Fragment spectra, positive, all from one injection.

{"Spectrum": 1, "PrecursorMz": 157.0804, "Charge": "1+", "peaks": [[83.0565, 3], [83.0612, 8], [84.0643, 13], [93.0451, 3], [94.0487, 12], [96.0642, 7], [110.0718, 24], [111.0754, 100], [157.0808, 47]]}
Ion formula C6H10N3O2+; adduct and structure open. The selected precursor is its M+1 isotope peak. RT 657 s.

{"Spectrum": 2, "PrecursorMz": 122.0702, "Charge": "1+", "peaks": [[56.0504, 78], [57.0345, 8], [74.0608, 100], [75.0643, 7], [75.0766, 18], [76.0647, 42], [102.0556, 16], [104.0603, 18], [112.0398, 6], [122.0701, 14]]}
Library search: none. No formula scored well. Precursor loses H2O to 104.0603, CH2O2 to 76.0647. By mass alone: 74.0608 C3H8NO+, 57.0345 C3H5O+, 56.0504 C3H6N+. RT 657 s.

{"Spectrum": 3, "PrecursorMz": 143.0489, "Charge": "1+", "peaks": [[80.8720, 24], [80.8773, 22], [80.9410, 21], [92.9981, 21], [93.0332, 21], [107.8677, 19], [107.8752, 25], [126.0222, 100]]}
Ion formula probably C2H11N2O3S+. Much of the strong signal is not assigned to this ion. RT 688 s.

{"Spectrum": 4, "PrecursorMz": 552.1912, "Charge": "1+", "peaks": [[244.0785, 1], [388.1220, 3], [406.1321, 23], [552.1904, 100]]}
[M+Na]+ of C20H35NO15; probably Glycan A-Trisaccharide, CC(=O)NC1C(OC2C(O)C(CO)OC(O)C2OC2OC(C)C(O)C(O)C2O)OC(CO)C(O)C1O or a near isomer. (p = 0.78). RT 696 s.
Peak assignments: 388.1220 = C14H23NNaO10+; 406.1321 = C14H25NNaO11+; 552.1904 = C20H35NNaO15+ (precursor)
Structure candidates for C20H35NO15 [M+Na]+, most likely first: Glycan A-Trisaccharide, CC(=O)NC1C(OC2C(O)C(CO)OC(O)C2OC2OC(C)C(O)C(O)C2O)OC(CO)C(O)C1O (0.24); Glycan Le-A Trisaccharide, CC(=O)NC1C(O)OC(CO)C(OC2OC(C)C(O)C(O)C2O)C1OC1OC(CO)C(O)C(O)C1O (0.15); CC(=O)NC1C(O)OC(CO)C(OC2OC(CO)C(O)C(OC3OC(C)C(O)C(O)C3O)C2O)C1O (0.12); CC(=O)NC1C(O)OC(COC2OC(C)C(O)C(O)C2O)C(O)C1OC1OC(CO)C(O)C(O)C1O (0.08); 3-deoxy-Gal-(1->3)-Gal-(1->4)-Glc-NHAc, CC(=O)NC1OC(CO)C(OC2OC(CO)C(O)C(OC3OC(CO)C(O)CC3O)C2O)C(O)C1O (0.05); something else (0.36)

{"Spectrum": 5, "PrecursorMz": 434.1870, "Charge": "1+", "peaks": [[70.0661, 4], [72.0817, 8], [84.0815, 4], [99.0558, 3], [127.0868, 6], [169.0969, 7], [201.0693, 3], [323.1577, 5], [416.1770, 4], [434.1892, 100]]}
Likely formula C17H31N5O4S2 ([M+H]+, ion C17H32N5O4S2+). (p = 0.82). RT 717 s.
Peak assignments: 70.0661 = C4H8N+; 72.0817 = C4H10N+; 84.0815 = C5H10N+; 99.0558 = C4H7N2O+; 127.0868 = C6H11N2O+; 169.0969 = C8H13N2O2+; 323.1577 = C12H27N4O2S2+; 416.1770 = C17H30N5O3S2+ (loss of H2O); 434.1892 = C17H32N5O4S2+ (precursor)

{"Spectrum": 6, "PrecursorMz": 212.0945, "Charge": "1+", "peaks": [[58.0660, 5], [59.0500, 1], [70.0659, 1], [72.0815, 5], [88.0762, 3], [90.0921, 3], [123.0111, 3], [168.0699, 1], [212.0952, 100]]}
Ion formula C7H18NO4S+; adduct and structure open. Likely class: Organic sulfonic acids and derivatives. (p = 1.00). RT 726 s.
Peak assignments: 58.0660 = C3H8N+; 59.0500 = C3H7O+; 70.0659 = C4H8N+; 72.0815 = C4H10N+; 88.0762 = C4H10NO+; 90.0921 = C4H12NO+; 123.0111 = C3H7O3S+ (loss of C4H11NO); 168.0699 = C5H14NO3S+ (loss of C2H4O); 212.0952 = C7H18NO4S+ (precursor)
Structure candidates for C7H17NO4S [M+H]+, most likely first: C[N+](C)(CCO)CCCS(=O)(=O)[O-] (0.30); something else (0.70)

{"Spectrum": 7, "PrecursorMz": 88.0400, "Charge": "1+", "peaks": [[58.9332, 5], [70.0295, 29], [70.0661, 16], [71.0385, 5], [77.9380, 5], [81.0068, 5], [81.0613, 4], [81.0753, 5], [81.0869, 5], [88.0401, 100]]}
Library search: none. No formula scored well. Precursor loses H2O to 70.0295. By mass alone: 70.0295 C3H4NO+. RT 733 s.

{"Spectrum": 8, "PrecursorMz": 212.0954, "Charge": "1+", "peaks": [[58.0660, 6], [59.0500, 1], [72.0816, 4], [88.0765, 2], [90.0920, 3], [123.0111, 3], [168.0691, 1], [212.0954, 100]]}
Ion formula C7H18NO4S+; adduct and structure open. Likely class: Organic sulfonic acids and derivatives. (p = 1.00). RT 801 s.
Peak assignments: 58.0660 = C3H8N+; 59.0500 = C3H7O+; 72.0816 = C4H10N+; 88.0765 = C4H10NO+; 90.0920 = C4H12NO+; 123.0111 = C3H7O3S+ (loss of C4H11NO); 168.0691 = C5H14NO3S+ (loss of C2H4O); 212.0954 = C7H18NO4S+ (precursor)
Structure candidates for C7H17NO4S [M+H]+, most likely first: C[N+](C)(CCO)CCCS(=O)(=O)[O-] (0.30); something else (0.70)

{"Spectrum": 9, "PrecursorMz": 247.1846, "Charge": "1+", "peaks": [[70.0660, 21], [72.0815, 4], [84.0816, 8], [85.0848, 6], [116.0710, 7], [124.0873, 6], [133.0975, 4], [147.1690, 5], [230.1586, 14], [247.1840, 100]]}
[M+H]+ of C11H23N3O3; best candidate, uncertain: N8-succinylspermidine, NCCCNCCCCNC(=O)CCC(=O)O. The selected precursor is its M+1 isotope peak. (p = 0.62). RT 822 s.

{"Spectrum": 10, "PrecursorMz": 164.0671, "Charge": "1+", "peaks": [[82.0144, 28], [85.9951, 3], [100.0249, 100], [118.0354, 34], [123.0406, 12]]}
Reads as magnesium adduct ion (MgC6H10N3O+). (p = 0.56). RT 969 s.

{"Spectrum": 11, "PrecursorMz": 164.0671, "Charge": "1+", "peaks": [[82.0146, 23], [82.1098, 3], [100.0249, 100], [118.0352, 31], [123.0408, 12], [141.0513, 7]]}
Reads as magnesium adduct ion (MgC6H10N3O+). (p = 0.56). RT 1046 s.

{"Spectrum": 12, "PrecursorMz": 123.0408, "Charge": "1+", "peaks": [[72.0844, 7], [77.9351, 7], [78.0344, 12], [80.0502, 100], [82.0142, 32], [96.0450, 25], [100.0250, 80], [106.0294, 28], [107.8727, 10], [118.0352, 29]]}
Reads as magnesium adduct ion (MgC4H7N2O+). (p = 0.57). RT 1129 s.

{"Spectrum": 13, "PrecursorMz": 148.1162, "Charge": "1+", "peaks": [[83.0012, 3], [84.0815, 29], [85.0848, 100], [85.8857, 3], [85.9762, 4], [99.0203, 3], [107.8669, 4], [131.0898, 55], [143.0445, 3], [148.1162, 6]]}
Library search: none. No formula scored well. Precursor loses NH3 to 131.0898. RT 1147 s.

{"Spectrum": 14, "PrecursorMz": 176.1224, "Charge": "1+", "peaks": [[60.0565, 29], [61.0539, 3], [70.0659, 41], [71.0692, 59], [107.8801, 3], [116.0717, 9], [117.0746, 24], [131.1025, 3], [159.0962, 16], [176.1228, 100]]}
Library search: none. No formula scored well. Precursor loses NH3 to 159.0962. By mass alone: 70.0659 C4H8N+. RT 1199 s.

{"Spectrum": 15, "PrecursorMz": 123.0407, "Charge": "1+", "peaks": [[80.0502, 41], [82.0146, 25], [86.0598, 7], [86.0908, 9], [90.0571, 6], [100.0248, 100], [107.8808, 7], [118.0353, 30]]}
Reads as magnesium adduct ion (MgC4H7N2O+). (p = 0.90). RT 1206 s.

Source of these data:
Organism: Homo sapiens
Instrument: Thermo Q Exactive HF hybrid Orbitrap
Study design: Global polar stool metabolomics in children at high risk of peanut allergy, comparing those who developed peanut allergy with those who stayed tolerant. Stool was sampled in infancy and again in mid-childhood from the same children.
Run details: clinical group: peanut allergic; time: infancy; material: feces; chromatography: HILIC; SeQuant ZIC-pHILIC (150 x 2.1 mm,5um); allergic infant: Allergic infant
Data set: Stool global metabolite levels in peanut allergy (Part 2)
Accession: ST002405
